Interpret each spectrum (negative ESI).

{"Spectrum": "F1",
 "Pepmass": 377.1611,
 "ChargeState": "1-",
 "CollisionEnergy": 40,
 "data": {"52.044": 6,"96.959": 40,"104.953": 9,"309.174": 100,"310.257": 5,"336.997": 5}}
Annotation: [M-H+HCOONa]- of C14H30O5S; a weak lead is C12-ae1s (tentative), CCCCCCCCCCCCOCCOS(=O)(=O)O or something close to it. This ion alone may not settle the call. Observed at 515 s.
Assigned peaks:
- 96.959: HO4S-
- 309.174: C14H29O5S- loss of CHNaO2

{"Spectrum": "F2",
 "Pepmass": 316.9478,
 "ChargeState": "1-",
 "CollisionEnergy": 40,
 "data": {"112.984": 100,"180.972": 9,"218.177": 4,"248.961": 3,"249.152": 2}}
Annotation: Reads as salt cluster ion (C5HO6F6Na2-). Observed at 504 s.

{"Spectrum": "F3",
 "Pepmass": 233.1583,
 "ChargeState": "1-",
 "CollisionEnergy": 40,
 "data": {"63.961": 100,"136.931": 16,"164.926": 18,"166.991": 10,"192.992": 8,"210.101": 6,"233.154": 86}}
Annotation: Ranked ion formulas (unconfirmed): C12H25O2S- 0.20. Observed at 515 s.

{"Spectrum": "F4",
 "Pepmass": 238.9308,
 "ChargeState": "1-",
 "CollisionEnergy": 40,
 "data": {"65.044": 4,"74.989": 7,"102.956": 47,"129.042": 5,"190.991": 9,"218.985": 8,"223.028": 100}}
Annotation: Reads as salt cluster ion (C3H3O6ClNa3-). This scan alone may not settle the call. The spectrum may be mixed. Observed at 514 s.

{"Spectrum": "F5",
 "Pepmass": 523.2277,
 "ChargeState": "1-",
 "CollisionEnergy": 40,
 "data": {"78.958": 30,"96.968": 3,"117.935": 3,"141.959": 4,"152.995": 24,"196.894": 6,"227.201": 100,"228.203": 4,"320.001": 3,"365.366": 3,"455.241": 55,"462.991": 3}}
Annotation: A weak lead: LPG 14:0, C20H41O9P, [M-H+HCOONa]-. This ion alone may not settle the call. Observed at 510 s.
Assigned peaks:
- 78.958: O3P-
- 227.201: C14H27O2-

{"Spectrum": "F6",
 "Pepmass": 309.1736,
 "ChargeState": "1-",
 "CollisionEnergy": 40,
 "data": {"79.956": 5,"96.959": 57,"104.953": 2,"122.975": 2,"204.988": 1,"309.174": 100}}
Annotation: Likely C12-ae1s (tentative), CCCCCCCCCCCCOCCOS(=O)(=O)O or a close isomer (C14H30O5S, [M-H]-). Observed at 513 s.
Assigned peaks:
- 96.959: HO4S-
- 309.174: C14H29O5S- (precursor)
Chance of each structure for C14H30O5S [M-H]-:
- C12-ae1s (tentative), CCCCCCCCCCCCOCCOS(=O)(=O)O 0.81
- something else 0.19

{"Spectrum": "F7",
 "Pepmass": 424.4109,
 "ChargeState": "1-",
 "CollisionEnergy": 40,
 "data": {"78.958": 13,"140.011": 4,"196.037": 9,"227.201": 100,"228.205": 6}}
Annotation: Ranked ion formulas (unconfirmed): C27H54NO2- 0.46. The spectrum may be mixed. Observed at 507 s.

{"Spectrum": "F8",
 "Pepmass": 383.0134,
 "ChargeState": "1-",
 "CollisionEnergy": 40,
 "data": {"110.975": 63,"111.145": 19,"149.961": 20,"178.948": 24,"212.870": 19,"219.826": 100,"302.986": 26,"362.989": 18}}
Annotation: Reads as inorganic or metal-containing ion. The spectrum may be mixed. Observed at 504 s.

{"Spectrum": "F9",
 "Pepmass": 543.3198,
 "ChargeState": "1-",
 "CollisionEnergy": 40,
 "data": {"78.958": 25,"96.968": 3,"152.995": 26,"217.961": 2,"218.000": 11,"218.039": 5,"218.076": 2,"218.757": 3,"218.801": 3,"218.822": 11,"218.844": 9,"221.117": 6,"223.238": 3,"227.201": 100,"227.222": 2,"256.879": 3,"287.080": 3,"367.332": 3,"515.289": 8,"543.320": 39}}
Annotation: Ranked ion formulas (unconfirmed): C27H48N2O7P- 0.11. Observed at 513 s.

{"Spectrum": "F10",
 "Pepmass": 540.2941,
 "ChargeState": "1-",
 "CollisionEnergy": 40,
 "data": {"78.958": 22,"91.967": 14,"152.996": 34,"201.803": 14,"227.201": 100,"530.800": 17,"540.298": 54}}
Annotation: Ranked ion formulas (unconfirmed): C24H47NO10P- 0.46. Observed at 503 s.

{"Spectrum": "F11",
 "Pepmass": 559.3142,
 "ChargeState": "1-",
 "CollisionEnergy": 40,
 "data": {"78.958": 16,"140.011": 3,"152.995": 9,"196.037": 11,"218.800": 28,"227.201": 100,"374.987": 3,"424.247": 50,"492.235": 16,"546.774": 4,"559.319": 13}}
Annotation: Ranked ion formulas (unconfirmed): C32H48O6P- 0.14. Observed at 505 s.

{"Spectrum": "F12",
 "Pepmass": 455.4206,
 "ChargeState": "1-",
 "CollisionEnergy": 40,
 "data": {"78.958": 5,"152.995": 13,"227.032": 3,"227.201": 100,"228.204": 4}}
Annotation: Ranked ion formulas (unconfirmed): C27H55N2O3- 0.26. Observed at 512 s.

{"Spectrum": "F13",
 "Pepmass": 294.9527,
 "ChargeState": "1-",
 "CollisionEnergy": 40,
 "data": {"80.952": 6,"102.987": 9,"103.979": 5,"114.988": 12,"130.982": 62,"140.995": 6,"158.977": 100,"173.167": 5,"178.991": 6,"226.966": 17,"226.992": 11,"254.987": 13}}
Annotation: Reads as inorganic or metal-containing ion. Observed at 514 s.

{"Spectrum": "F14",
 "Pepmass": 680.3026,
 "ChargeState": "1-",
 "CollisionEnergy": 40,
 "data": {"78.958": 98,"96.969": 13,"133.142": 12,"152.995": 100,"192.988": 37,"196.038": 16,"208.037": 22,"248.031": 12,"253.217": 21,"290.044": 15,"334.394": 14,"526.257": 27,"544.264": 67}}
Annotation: Likely formula C27H52NO12P ([M-H+HCOONa]-, ion C28H52NNaO14P-). This ion alone may not settle the call. Observed at 513 s.
Assigned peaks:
- 78.958: O3P-
- 96.969: H2O4P-
- 253.217: C16H29O2-

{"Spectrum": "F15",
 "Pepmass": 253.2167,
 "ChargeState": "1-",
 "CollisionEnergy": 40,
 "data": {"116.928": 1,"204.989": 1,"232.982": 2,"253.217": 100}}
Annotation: Tentative composition C16H29O2-. Possibly formed in the source. Observed at 507 s.

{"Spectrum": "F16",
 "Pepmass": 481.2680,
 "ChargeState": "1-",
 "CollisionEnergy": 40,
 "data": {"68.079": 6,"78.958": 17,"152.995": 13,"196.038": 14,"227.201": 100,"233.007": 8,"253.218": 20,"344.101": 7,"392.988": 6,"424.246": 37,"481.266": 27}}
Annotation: Likely formula C21H43N2O8P ([M-H]-, ion C21H42N2O8P-). Observed at 504 s.
Assigned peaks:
- 78.958: O3P-
- 227.201: C14H27O2-
- 253.218: C16H29O2-
- 424.246: C19H39NO7P- loss of C2H3NO
- 481.266: C21H42N2O8P- (precursor)
Chance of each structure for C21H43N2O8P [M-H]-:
- CCCCCCCCCCCCCC(=O)OCC(COP(=O)(O)OCCN)OC(=O)NC (in silico) 0.13
- CCCCCCCCCCCCCC(=O)OCC(COP(=O)(O)OCCN)OC(=O)CN (in silico) 0.07
- something else 0.80

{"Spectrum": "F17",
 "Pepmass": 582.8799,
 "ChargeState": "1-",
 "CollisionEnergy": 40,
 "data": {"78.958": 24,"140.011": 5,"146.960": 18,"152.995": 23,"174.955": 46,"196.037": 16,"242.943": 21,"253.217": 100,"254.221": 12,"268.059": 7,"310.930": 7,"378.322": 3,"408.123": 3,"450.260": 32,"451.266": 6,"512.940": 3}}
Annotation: Reads as inorganic or metal-containing ion. This scan alone may not settle the call. The spectrum may be mixed. Observed at 514 s.

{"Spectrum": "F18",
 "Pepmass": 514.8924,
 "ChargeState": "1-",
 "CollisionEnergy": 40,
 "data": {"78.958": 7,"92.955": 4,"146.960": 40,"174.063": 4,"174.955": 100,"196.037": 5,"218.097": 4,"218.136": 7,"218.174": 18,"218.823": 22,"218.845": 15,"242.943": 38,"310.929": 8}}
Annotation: Reads as inorganic or metal-containing ion. Observed at 504 s.

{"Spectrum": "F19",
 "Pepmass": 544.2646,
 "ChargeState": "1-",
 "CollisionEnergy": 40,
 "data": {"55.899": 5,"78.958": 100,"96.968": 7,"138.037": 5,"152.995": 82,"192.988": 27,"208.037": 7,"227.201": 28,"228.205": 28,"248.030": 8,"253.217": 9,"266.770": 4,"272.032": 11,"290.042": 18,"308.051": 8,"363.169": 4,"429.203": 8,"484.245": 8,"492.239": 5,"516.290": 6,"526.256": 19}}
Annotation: Probably LPS 18:1, C24H46NO9P, as [M+Na-2H]-. This ion alone may not settle the call. Observed at 513 s.
Assigned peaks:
- 78.958: O3P-
- 96.968: H2O4P-
- 227.201: C14H27O2-
- 253.217: C16H29O2-
- 363.169: C18H29NaO4P-
- 526.256: C24H42NNaO8P- loss of H2O

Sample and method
Organism: Edwardsiella tarda
Instrument: Agilent 6470A
Sample metadata: medium: M9 minimal medium; treatment: exogenous L-arginine; time: 5 h; strain: ATCC 15947; material: Bacterial cells; sample source: Wild-type
Study: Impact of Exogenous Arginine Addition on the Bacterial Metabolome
